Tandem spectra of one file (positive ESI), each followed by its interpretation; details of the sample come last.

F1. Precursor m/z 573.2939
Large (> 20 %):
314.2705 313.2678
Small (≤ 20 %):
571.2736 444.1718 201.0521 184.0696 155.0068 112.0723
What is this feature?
Composition C25H50O12P+; not identified further. Retention time: 6.8 min.

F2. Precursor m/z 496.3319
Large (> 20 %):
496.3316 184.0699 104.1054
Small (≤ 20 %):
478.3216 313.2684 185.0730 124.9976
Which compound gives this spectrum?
Composition C24H51NO7P+; not identified further. Retention time: 7.0 min.

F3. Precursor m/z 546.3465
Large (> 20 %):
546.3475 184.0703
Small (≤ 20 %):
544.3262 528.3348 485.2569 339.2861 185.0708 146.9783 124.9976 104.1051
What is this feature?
Likely the lipid LPC 20:3 (C28H52NO7P, [M+H]+). (p = 0.72). Retention time: 7.1 min.
Peak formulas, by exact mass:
104.1051 C5H14NO+
124.9976 C2H6O4P+
184.0703 C5H15NO4P+
339.2861 C21H39O3+
546.3475 C28H53NO7P+ precursor

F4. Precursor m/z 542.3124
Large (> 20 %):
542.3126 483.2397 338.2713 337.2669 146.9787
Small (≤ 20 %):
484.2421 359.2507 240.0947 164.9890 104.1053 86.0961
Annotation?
Best ion formula, uncertain: C26H50NNaO7P+. Retention time: 6.7 min.

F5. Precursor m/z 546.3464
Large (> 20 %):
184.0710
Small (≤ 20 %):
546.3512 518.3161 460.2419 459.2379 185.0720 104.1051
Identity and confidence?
Likely formula C28H52NO7P ([M+H]+, ion C28H53NO7P+). (p = 0.79). Retention time: 7.0 min.
Peak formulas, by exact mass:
104.1051 C5H14NO+
184.0710 C5H15NO4P+
460.2419 C22H39NO7P+ loss of C6H14
518.3161 C26H49NO7P+ loss of C2H4
546.3512 C28H53NO7P+ precursor

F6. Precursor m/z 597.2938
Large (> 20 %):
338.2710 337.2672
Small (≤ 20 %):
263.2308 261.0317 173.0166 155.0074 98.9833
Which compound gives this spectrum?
A weak lead: LPI 18:2, C27H49O12P, [M+H]+. (p = 0.67). Retention time: 6.6 min.
Peak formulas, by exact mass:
98.9833 H4O4P+

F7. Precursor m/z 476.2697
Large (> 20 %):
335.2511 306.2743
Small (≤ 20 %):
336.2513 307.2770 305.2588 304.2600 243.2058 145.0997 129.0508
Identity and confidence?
Likely the lipid LPE 18:3 (C23H42NO7P, [M+H]+). (p = 0.81). Retention time: 6.6 min.
Peak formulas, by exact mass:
145.0997 C11H13+
304.2600 C20H34NO+
306.2743 C20H36NO+
336.2513 C20H34NO3+

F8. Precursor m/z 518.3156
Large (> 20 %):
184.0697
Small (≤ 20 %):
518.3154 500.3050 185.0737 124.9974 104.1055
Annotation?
Best ion formula, uncertain: C26H49NO7P+. This ion alone may not settle the call. Retention time: 6.6 min.

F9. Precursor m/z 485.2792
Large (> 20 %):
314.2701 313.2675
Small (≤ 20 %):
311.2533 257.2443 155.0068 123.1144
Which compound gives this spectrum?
Likely the lipid LPG 16:0 (C22H45O9P, [M+H]+). (p = 0.86). Retention time: 7.0 min.
Peak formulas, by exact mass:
123.1144 C9H15+
257.2443 C16H33O2+
311.2533 C19H35O3+

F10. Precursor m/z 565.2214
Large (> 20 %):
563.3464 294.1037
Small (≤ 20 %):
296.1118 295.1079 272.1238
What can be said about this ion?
Best ion formula, uncertain: C32H34N2NaO6+. (p = 0.88). Retention time: 5.6 min.

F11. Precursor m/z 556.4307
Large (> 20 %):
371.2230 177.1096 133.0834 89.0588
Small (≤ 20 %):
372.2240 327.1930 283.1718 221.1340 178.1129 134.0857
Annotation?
[M+NH4]+ of C28H58O9; probably Octaethylene glycol monododecyl ether, CCCCCCCCCCCCOCCOCCOCCOCCOCCOCCOCCOCCO or a near isomer. Class: Organooxygen compounds. (p = 0.71). Retention time: 7.7 min.
Peak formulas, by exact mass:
89.0588 C4H9O2+
133.0834 C6H13O3+
177.1096 C8H17O4+
283.1718 C12H27O7+
371.2230 C16H35O9+
Chance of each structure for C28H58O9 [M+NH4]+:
Octaethylene glycol monododecyl ether, CCCCCCCCCCCCOCCOCCOCCOCCOCCOCCOCCOCCO, p=71%
other, p=29%

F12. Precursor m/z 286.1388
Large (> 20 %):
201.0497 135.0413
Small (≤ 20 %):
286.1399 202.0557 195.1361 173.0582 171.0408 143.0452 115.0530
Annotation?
Best ion formula, uncertain: C17H20NO3+. This scan alone may not settle the call. Some main peaks are unassigned, so the spectrum may be mixed. Retention time: 6.4 min.

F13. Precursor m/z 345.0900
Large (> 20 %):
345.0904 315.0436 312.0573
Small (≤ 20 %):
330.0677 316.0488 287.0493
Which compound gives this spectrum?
Tentative formulas, best first: C13H17N2O9+ (score 0.61, explains 87%). The first would be C13H16N2O9 as [M+H]+. If C13H17N2O9+: fragments: 315.0436 C11H11N2O9+, 287.0493 C10H11N2O8+. Retention time: 5.8 min.

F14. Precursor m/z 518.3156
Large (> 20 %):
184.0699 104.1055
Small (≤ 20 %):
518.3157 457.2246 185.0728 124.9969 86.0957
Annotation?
Best ion formula, uncertain: C26H49NO7P+. This ion alone may not settle the call. Retention time: 6.6 min.

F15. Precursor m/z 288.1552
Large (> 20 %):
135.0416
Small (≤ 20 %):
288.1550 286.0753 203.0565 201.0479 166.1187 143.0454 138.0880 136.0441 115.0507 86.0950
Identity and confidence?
[M+H]+ of C17H21NO3; best candidate, uncertain: Piperanine, O=C(C=CCCc1ccc2c(c1)OCO2)N1CCCCC1. This scan alone may not settle the call. (p = 0.68). Retention time: 5.9 min.
Peak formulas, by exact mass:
86.0950 C5H12N+
135.0416 C8H7O2+
288.1550 C17H22NO3+ precursor
Chance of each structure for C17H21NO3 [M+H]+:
Piperanine, O=C(C=CCCc1ccc2c(c1)OCO2)N1CCCCC1, p=68%
other, p=32%

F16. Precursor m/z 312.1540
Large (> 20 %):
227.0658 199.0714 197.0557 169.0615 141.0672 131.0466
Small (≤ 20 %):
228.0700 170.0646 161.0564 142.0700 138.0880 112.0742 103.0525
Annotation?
Best ion formula, uncertain: C19H22NO3+. This scan alone may not settle the call. Some main peaks are unassigned, so the spectrum may be mixed. Retention time: 6.5 min.

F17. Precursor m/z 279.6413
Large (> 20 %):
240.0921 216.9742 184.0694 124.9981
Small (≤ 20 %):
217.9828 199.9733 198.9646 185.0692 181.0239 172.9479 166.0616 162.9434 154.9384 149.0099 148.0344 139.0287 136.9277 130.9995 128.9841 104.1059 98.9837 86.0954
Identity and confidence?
No confident match or formula. Retention time: 6.7 min.

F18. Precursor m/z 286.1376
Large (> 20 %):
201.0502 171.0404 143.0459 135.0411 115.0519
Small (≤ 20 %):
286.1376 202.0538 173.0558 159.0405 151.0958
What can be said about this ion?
Tentative formulas, best first: C12H20N3O5+ (score 0.49, explains 78%). Retention time: 6.1 min.

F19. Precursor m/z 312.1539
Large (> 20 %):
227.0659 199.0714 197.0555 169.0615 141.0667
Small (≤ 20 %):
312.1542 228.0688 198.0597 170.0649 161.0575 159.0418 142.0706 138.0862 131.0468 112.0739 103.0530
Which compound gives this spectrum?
Best ion formula, uncertain: C19H22NO3+. This scan alone may not settle the call. Some main peaks are unassigned, so the spectrum may be mixed. Retention time: 6.6 min.

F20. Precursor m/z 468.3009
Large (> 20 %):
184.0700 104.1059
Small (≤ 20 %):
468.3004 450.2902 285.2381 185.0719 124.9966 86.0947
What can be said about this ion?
Best ion formula, uncertain: C22H47NO7P+. Class: Glycerophospholipids. This scan alone may not settle the call. (p = 0.83). Retention time: 6.4 min.
Peak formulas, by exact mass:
86.0947 C5H12N+
104.1059 C5H14NO+
285.2381 C17H33O3+

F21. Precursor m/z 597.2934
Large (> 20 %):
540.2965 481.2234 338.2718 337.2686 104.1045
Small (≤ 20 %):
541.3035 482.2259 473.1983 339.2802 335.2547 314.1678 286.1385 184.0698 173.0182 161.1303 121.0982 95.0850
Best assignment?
A weak lead: LPI 18:2, C27H49O12P, [M+H]+. Retention time: 6.5 min.

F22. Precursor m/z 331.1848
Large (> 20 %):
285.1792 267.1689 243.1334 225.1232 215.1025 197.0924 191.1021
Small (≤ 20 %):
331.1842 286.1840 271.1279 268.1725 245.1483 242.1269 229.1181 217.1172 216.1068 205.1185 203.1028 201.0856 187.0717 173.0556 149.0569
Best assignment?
Best ion formula, uncertain: C20H27O4+. This scan alone may not settle the call. Some main peaks are unassigned, so the spectrum may be mixed. Retention time: 6.6 min.

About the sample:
Source given for the study: food metagenome
Instrument: maXis
Study design: Untargeted metabolomics of a plate of diverse complex foods from the Global FoodOmics project, extracted with ethanol. The runs cover many different foods with no controlled comparison, plus solvent blanks and a standard mix.
Preparation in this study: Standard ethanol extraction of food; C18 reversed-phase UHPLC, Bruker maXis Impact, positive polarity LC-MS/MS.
Material: Peanut_butter
Extract: ethanol
Method: C18 RP-UHPLC, maXis Impact, positive LC-MS/MS
Title: GFOP - Food - Plate13 complex
Tags: Global FoodOmics, GFOP, food, complex foods, metabolome, microbiome
Repository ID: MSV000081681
